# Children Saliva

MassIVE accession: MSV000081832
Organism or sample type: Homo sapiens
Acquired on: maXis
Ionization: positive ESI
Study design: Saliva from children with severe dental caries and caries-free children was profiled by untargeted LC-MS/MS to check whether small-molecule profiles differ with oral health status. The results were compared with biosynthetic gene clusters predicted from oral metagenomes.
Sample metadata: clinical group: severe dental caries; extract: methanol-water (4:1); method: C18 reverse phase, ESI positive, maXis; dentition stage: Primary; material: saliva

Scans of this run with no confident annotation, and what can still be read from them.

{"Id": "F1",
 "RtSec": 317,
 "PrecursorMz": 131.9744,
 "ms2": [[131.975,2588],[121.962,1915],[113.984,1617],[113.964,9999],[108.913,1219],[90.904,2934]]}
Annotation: Reads as inorganic or metal-containing ion. This scan alone may not settle the call. Confidence 0.55.

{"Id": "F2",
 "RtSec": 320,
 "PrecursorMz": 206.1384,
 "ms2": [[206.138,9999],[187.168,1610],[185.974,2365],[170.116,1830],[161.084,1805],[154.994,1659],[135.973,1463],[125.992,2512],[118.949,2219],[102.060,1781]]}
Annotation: Best ion formula, uncertain: C9H20NO4+. This scan alone may not settle the call. Some main peaks are unassigned, so the spectrum may be mixed.

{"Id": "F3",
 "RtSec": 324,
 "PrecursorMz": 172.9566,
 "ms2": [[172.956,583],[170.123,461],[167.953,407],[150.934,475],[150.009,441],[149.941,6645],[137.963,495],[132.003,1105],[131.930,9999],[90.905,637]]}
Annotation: Reads as inorganic or metal-containing ion. Confidence 0.80.

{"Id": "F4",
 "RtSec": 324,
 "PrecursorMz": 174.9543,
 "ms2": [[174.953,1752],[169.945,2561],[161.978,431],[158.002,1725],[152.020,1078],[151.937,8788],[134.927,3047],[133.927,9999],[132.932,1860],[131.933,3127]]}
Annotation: Reads as inorganic or metal-containing ion. Confidence 0.80.

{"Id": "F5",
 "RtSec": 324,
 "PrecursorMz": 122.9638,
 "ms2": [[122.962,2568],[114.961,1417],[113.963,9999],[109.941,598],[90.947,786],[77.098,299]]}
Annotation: Reads as inorganic or metal-containing ion. This scan alone may not settle the call. Confidence 0.60.

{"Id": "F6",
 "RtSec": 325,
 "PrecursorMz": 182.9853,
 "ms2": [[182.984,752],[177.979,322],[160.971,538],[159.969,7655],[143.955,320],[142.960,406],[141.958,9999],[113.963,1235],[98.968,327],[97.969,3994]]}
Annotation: Reads as inorganic or metal-containing ion. Confidence 0.80.

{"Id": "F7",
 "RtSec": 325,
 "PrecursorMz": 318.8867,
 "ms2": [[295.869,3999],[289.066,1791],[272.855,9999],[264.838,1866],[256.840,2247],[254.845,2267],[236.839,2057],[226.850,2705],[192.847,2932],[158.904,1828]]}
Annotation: Unknown.

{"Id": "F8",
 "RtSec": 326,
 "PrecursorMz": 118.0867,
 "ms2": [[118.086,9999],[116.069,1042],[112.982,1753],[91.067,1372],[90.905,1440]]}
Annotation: Best ion formula, uncertain: C5H12NO2+.

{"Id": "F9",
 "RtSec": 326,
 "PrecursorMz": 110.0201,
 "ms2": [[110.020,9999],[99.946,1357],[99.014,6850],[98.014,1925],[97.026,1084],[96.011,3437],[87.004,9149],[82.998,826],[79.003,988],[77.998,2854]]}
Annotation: Likely magnesium adduct ion: MgC2H7O2Na+. Confidence 0.81.

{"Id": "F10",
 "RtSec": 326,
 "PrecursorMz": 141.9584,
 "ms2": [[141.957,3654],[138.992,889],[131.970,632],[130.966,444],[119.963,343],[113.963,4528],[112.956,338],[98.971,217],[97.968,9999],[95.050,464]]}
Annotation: Reads as inorganic or metal-containing ion. Confidence 0.80.

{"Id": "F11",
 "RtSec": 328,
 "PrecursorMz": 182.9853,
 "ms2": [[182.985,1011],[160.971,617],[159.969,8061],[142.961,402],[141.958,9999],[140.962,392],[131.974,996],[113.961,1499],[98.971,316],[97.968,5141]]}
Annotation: Reads as inorganic or metal-containing ion. Confidence 0.80.

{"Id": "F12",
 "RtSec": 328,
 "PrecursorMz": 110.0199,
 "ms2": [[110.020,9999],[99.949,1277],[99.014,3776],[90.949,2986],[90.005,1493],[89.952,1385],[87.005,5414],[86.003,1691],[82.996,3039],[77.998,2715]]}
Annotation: Likely magnesium adduct ion: MgC2H7O2Na+. This scan alone may not settle the call. Confidence 0.80.

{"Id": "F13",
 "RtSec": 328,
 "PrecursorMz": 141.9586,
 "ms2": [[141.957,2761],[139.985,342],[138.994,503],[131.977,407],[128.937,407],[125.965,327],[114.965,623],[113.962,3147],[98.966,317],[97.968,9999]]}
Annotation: Reads as inorganic or metal-containing ion. Confidence 0.80.

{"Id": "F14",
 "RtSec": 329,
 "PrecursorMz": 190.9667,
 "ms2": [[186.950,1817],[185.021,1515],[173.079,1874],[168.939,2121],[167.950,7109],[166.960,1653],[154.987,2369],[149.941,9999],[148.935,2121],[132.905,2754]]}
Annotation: Reads as inorganic or metal-containing ion. This scan alone may not settle the call. Confidence 0.78.

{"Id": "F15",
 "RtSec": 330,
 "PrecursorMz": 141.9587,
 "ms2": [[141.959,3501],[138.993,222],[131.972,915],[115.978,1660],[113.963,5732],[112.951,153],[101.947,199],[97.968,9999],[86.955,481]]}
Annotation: Reads as inorganic or metal-containing ion. Confidence 0.80.

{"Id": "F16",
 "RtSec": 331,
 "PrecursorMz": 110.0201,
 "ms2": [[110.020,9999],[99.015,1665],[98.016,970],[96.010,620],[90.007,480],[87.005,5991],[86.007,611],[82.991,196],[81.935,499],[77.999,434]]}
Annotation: Likely magnesium adduct ion: MgC2H7O2Na+. Confidence 0.81.

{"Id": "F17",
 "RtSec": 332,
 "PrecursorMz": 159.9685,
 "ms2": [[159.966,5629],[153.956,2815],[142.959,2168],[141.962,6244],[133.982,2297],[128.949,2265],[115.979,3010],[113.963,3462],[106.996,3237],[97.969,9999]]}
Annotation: Mass differences fit CO2 to 115.979, CH2O2 to 113.963.

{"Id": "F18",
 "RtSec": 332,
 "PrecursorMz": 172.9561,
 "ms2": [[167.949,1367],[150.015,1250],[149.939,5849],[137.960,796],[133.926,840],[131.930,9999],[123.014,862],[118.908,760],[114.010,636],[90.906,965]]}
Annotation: Reads as inorganic or metal-containing ion. Confidence 0.80.

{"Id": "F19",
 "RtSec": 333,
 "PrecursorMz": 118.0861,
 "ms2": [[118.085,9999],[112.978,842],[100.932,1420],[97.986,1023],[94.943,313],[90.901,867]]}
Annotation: Best ion formula, uncertain: C5H12NO2+.

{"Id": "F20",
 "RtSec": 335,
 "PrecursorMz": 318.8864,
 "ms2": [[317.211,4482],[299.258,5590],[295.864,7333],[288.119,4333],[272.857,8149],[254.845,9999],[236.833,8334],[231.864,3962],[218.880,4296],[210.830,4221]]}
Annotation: No confident match or formula.

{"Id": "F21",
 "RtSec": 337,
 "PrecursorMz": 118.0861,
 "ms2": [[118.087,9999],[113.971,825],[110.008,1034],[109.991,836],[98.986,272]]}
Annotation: Best ion formula, uncertain: C5H12NO2+.

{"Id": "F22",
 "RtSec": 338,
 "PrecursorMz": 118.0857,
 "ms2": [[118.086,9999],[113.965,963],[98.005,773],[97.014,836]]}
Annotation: Best ion formula, uncertain: C5H12NO2+. This scan alone may not settle the call.

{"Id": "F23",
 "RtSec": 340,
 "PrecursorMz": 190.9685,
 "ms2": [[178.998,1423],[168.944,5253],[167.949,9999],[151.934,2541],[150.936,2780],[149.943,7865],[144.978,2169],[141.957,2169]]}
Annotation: Reads as inorganic or metal-containing ion. Confidence 0.80.

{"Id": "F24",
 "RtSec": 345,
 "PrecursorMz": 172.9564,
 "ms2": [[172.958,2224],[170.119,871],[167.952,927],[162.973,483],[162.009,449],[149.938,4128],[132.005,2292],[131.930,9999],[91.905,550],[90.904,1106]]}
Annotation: Reads as inorganic or metal-containing ion. Confidence 0.80.

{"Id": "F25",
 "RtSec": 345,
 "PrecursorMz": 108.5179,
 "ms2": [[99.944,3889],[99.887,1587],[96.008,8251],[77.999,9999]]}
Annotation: Reads as inorganic or metal-containing ion. This scan alone may not settle the call. Confidence 0.77.

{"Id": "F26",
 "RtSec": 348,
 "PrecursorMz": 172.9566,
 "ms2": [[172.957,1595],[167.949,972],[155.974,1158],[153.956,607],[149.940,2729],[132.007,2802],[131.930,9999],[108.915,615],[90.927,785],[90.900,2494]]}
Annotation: Reads as inorganic or metal-containing ion. Confidence 0.80.

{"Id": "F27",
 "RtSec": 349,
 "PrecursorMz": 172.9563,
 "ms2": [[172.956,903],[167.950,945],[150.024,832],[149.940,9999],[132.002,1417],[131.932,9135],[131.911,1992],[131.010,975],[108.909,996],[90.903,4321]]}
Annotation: Reads as inorganic or metal-containing ion. Confidence 0.80.

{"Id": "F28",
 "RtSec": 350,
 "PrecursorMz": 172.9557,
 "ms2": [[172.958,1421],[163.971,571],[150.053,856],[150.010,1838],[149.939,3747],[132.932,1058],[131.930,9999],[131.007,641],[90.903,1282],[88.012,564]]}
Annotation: Reads as inorganic or metal-containing ion. Confidence 0.80.

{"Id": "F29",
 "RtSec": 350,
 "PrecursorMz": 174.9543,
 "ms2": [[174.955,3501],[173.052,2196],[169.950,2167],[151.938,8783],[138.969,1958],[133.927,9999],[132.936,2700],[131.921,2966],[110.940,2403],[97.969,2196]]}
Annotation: Reads as inorganic or metal-containing ion. This scan alone may not settle the call. Confidence 0.71.

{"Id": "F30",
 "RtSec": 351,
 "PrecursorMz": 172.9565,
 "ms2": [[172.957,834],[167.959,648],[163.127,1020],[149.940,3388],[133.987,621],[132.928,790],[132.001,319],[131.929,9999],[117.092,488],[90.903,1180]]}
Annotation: Reads as inorganic or metal-containing ion. Confidence 0.80.
